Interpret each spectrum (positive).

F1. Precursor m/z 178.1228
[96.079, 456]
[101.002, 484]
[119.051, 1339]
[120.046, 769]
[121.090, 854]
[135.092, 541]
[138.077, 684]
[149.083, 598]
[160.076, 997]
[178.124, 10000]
Composition C11H16NO+; not identified further. This scan alone may not settle the call. It comes off at 13.4 min.

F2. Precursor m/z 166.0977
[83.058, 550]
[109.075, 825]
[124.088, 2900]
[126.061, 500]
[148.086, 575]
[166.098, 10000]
C8H12N3O+; most likely C8H11N3O as [M+H]+. No structure assigned. It comes off at 13.7 min.

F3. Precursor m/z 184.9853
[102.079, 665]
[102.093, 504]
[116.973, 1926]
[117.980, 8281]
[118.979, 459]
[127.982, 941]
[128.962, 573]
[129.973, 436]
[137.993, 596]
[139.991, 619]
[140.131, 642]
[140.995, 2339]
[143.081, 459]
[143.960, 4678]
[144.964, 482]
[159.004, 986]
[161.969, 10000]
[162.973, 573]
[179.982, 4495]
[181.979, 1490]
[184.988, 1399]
Likely inorganic or metal-containing ion. Confidence 0.80. It comes off at 13.4 min.

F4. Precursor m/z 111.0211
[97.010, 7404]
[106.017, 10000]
Composition C2H8O3P+; not identified further. This scan alone may not settle the call. It comes off at 13.5 min.

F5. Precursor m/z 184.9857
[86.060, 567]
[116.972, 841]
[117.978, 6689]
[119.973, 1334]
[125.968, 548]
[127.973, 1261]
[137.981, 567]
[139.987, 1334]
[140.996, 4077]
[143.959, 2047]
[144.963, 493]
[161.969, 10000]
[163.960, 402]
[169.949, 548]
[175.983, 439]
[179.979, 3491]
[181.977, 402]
Likely inorganic or metal-containing ion. Confidence 0.80. It comes off at 13.4 min.

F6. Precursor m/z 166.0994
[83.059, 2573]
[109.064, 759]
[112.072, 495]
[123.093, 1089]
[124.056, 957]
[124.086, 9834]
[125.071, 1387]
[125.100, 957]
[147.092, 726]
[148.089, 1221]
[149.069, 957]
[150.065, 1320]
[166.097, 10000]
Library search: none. No confident formula. Mass differences fit H2O to 148.089, HNCO to 123.093. It comes off at 13.2 min.

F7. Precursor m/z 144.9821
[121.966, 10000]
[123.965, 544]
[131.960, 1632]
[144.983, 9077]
Likely inorganic or metal-containing ion. Confidence 0.80. It comes off at 13.7 min.

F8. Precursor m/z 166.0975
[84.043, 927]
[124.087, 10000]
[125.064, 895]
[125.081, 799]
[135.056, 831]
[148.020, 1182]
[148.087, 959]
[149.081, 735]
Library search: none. Candidate ion formulas, none certain: C8H12N3O+, score 0.81. The first would be C8H11N3O as [M+H]+. If C8H12N3O+: fragments: 148.087 C8H10N3+, 135.056 C7H7N2O+, 124.087 C6H10N3+. Mass differences fit C2H2O to 124.087. It comes off at 13.7 min.

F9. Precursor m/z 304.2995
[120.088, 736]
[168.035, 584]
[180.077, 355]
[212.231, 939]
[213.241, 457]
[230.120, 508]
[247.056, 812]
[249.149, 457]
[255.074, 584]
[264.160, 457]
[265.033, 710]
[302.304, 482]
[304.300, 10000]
Composition C21H38N+; not identified further. This scan alone may not settle the call. It comes off at 13.5 min.

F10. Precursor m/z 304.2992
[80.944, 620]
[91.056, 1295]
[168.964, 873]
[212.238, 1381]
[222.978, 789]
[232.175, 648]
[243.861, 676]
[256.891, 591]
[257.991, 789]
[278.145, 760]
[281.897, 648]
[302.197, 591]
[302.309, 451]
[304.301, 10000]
Best ion formula, uncertain: C21H38N+. It comes off at 13.2 min.

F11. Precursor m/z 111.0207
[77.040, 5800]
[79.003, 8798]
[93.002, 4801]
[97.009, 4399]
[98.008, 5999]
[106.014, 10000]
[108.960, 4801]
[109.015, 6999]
Composition C2H8O3P+; not identified further. This scan alone may not settle the call. It comes off at 13.5 min.

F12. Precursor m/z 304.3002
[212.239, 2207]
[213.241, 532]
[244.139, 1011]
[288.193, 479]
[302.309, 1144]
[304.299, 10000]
Composition C21H38N+; not identified further. It comes off at 13.5 min.

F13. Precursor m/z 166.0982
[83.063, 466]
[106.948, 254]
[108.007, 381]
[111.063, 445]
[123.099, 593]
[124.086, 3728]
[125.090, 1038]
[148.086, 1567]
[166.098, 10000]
Best ion formula, uncertain: C8H12N3O+. This scan alone may not settle the call. Confidence 0.73. It comes off at 13.2 min.
Annotated peaks: m/z 166.098 precursor | m/z 148.086 C8H10N3+ loss of H2O | m/z 124.086 C6H10N3+ loss of C2H2O

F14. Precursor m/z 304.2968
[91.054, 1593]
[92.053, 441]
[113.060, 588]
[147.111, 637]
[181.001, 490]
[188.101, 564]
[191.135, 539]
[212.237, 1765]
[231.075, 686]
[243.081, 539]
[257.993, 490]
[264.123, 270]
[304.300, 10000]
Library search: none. No confident formula. Small ions: 91.054 C7H7+. Possible markers: 91.054 (benzyl or tropylium). It comes off at 13.4 min.

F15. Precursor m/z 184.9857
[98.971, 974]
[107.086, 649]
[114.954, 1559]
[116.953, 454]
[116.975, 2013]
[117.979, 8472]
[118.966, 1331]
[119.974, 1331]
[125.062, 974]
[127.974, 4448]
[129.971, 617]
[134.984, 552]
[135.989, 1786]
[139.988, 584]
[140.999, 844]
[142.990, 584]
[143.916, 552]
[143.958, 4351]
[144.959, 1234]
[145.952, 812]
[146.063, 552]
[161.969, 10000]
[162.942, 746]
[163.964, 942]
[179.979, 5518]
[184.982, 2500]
Likely inorganic or metal-containing ion. Confidence 0.80. It comes off at 13.4 min.

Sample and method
Species: Mus musculus
Acquired on: maXis
Title: CalTech murine model autism study
Accession: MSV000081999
